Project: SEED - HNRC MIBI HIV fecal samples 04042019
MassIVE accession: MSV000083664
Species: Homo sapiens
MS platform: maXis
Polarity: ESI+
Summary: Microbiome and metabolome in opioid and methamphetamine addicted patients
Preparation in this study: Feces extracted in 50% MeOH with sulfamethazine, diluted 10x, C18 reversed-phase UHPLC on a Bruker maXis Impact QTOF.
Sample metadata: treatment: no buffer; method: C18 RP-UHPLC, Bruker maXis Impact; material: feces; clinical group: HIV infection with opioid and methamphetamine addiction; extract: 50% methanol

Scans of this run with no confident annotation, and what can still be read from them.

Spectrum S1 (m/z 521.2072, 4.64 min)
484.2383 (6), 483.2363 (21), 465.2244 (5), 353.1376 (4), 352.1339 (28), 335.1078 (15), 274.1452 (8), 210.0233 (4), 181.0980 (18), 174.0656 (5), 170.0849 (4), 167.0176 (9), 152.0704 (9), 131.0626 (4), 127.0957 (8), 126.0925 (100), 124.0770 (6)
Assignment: [M+H]+ of C24H32N4O7S, probably CCC1=C(C)CN(C(=O)NCCc2ccc(S(=O)(=O)NC(=O)NC3CCC(C(=O)O)CC3)cc2)C1=O.
Ranked candidates for C24H32N4O7S [M+H]+: CCC1=C(C)CN(C(=O)NCCc2ccc(S(=O)(=O)NC(=O)NC3CCC(C(=O)O)CC3)cc2)C1=O, p=70%; none of these, p=30%

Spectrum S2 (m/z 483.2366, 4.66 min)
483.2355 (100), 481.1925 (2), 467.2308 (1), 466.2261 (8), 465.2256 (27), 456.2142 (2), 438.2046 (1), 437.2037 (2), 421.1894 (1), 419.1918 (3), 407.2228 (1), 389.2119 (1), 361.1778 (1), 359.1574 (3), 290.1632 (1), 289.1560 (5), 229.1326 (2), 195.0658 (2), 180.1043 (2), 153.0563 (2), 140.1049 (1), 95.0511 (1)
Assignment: Neutral losses: H2O to 465.2256. C26H36NaO7+; most likely C26H36O7 as [M+Na]+. No structure assigned. Another ion of the same compound would help confirm this.

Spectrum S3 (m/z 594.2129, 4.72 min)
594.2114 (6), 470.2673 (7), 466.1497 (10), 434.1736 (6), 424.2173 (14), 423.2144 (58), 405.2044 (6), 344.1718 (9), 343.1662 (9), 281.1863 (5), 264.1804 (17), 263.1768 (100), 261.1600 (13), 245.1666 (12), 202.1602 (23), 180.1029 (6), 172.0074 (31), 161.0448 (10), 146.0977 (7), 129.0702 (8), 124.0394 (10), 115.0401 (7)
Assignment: Small ions: 146.0977 C10H12N+, 129.0702 C10H9+, 115.0401 C5H7O3+. Formula: undetermined. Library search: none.

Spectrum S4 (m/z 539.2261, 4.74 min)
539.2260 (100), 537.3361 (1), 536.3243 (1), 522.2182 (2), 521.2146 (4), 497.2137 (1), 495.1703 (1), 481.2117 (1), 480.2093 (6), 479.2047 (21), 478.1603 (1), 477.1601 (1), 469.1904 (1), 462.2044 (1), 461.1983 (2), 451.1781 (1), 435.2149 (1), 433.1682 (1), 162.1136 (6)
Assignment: Neutral losses: H2O to 521.2146, C2H4O2 to 479.2047. Tentative composition C28H36NaO9+.

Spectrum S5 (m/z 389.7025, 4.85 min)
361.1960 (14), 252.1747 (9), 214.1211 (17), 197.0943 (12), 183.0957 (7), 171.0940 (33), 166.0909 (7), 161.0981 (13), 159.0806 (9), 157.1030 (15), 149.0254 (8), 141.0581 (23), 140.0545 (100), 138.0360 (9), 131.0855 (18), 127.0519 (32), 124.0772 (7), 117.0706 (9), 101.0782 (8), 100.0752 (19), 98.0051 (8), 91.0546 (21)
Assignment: Small ions: 157.1030 C12H13+, 131.0855 C10H11+, 91.0546 C7H7+. Formula: undetermined. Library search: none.

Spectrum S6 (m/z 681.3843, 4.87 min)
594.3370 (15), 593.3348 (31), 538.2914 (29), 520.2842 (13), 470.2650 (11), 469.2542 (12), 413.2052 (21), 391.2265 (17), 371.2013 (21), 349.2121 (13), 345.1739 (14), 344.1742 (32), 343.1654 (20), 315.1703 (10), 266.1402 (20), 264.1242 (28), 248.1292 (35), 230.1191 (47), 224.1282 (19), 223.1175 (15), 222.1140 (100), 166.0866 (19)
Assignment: Candidate ion formulas, none certain: C31H57N2O14+ (score 0.13, explains 96%). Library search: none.

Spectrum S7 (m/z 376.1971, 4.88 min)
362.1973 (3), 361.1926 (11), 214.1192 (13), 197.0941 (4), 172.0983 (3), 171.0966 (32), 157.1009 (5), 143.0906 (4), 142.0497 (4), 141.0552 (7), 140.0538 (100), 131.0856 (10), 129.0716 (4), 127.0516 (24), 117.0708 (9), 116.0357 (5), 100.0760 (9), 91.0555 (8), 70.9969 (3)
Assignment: Small ions: 131.0856 C10H11+, 117.0708 C9H9+, 91.0555 C7H7+. Formula: undetermined. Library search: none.

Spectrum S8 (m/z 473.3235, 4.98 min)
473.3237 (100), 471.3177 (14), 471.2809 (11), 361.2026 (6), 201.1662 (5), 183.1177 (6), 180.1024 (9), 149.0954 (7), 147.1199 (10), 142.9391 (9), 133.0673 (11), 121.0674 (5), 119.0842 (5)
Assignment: Tentative composition C27H46NaO5+. Another ion of the same compound would help confirm this.

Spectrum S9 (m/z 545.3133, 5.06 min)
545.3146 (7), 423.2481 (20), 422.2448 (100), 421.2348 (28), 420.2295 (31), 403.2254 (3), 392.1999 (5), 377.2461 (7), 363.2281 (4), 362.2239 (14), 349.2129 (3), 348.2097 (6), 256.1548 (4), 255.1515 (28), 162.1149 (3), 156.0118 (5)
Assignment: Tentative composition C32H41N4O4+. A better scan would help confirm this.

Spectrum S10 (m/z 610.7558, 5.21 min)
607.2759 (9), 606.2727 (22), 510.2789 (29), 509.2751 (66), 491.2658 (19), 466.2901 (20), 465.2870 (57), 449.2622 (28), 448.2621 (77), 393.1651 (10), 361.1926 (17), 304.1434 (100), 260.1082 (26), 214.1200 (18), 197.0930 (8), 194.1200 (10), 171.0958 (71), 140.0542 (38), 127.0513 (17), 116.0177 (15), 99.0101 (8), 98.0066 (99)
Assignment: Formula: undetermined. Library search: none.

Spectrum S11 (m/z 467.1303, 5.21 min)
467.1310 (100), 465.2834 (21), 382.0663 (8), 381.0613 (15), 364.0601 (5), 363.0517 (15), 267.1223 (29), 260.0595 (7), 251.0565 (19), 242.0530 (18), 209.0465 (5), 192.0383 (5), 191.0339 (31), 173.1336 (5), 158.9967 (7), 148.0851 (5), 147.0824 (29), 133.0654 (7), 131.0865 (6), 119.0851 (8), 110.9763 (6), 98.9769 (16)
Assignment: Small ions: 173.1336 C13H17+, 131.0865 C10H11+. Formula: undetermined. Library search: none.

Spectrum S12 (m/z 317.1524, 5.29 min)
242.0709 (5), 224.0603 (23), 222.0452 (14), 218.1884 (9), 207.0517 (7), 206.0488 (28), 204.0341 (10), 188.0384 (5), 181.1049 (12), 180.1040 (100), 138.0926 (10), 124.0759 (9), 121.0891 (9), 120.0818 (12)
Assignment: Small ions: 138.0926 C8H12NO+, 120.0818 C8H10N+. Formula: undetermined. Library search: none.

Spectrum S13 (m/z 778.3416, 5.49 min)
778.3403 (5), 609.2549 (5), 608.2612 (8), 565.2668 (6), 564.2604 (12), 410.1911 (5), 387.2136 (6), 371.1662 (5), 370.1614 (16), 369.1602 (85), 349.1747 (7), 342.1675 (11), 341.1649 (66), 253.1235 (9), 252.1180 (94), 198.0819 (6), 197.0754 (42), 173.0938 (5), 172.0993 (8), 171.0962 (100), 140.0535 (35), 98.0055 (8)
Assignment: Tentatively CC(C)c1nc(CN(C)C(=O)NC(CCN(C=O)CCO)C(=O)NC(CCC(Cc2ccccc2)NC(=O)OCc2cncs2)Cc2ccccc2)cs1 or a related isomer (C39H51N7O6S2, [M+H]+). Class: Carboxylic acids and derivatives.
Ranked candidates for C39H51N7O6S2 [M+H]+: COCC(=O)NCCC(NC(=O)N(C)Cc1csc(C(C)C)n1)C(=O)NC(CCC(Cc1ccccc1)NC(=O)OCc1cncs1)Cc1ccccc1 (in silico), p=8%; CC(C)c1nc(CN(C)C(=O)NC(CCN(C=O)CCO)C(=O)NC(CCC(Cc2ccccc2)NC(=O)OCc2cncs2)Cc2ccccc2)cs1, p=6%; none of these, p=86%

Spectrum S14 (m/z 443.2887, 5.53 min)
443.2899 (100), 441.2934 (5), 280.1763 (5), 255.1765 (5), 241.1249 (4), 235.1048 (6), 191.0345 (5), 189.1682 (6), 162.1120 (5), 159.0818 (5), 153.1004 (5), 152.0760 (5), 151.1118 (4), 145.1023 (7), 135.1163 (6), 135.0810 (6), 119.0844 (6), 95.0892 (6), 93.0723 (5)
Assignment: Tentative composition C24H40N2NaO4+. Another ion of the same compound would help confirm this.

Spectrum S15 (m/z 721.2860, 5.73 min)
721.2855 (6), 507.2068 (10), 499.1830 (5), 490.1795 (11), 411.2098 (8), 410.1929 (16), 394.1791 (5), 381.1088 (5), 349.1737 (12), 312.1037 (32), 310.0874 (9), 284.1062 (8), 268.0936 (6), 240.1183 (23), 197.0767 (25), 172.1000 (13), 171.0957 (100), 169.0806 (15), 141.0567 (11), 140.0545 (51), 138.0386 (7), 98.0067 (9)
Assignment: [M+H]+ of C36H44N6O6S2, probably CC(C)c1nc(CN(C)C(=O)NC(CC(=O)O)C(=O)NC(CCC(Cc2ccccc2)NC(=O)OCc2cncs2)Cc2ccccc2)cs1. Class: Carboxylic acids and derivatives.
Ranked candidates for C36H44N6O6S2 [M+H]+: CC(C)c1nc(CN(C)C(=O)NC(CC(=O)O)C(=O)NC(CCC(Cc2ccccc2)NC(=O)OCc2cncs2)Cc2ccccc2)cs1, p=75%; none of these, p=25%

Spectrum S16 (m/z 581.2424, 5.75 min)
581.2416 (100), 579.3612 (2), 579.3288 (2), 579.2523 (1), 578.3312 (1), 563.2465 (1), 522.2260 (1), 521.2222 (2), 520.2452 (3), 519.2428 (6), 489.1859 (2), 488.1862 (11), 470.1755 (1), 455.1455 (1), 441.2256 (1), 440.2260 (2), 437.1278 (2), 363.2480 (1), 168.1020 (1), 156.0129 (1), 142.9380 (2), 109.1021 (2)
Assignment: Neutral losses: C2H4O2 to 521.2222. Tentative composition C33H35FN2NaO5+. Class: Pyrroles.

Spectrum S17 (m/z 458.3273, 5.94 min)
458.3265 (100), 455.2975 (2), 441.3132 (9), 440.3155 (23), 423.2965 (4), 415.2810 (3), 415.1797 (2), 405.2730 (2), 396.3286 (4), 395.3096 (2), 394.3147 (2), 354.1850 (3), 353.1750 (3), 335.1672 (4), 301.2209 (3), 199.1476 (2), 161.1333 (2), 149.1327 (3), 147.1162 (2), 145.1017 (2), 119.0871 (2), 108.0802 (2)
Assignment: Neutral losses: H2O to 440.3155. Tentative composition C28H44NO4+.

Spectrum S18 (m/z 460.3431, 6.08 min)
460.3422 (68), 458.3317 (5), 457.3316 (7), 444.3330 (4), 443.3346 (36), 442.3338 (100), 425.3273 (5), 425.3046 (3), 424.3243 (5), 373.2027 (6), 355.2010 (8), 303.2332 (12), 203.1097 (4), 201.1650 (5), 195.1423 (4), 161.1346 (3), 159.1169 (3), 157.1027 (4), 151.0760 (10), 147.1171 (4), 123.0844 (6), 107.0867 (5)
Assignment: Neutral losses: H2O to 442.3338. Tentative composition C28H46NO4+. A better scan would help confirm this.

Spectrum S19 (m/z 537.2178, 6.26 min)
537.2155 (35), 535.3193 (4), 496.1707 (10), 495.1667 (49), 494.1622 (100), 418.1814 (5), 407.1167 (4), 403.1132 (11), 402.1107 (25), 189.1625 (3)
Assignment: Tentative composition C31H31FN2NaO4+. Another ion of the same compound would help confirm this.

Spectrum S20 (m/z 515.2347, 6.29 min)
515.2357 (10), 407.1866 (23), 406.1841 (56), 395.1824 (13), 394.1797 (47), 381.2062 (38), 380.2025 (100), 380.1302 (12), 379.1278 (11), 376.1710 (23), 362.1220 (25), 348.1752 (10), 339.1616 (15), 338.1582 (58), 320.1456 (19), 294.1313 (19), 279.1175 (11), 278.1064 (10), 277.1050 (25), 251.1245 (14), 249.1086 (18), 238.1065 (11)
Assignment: Tentative composition C31H32FN2O4+.

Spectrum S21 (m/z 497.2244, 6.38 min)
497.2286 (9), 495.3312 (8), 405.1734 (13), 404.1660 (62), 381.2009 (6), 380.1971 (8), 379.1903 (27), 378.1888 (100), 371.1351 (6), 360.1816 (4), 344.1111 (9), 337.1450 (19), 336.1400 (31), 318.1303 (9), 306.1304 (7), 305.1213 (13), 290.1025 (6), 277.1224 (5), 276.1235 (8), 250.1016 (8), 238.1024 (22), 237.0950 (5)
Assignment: C31H30FN2O3+; most likely C31H29FN2O3 as [M+H]+. No structure assigned. Class: Pyrroles.

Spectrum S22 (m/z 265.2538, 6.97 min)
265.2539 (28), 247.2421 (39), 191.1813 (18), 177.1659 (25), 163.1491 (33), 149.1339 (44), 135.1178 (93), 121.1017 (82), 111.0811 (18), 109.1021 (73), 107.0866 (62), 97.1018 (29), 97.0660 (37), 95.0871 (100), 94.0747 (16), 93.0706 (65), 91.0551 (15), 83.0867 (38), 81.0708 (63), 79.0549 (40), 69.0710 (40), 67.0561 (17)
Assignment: The ion is C18H33O+.
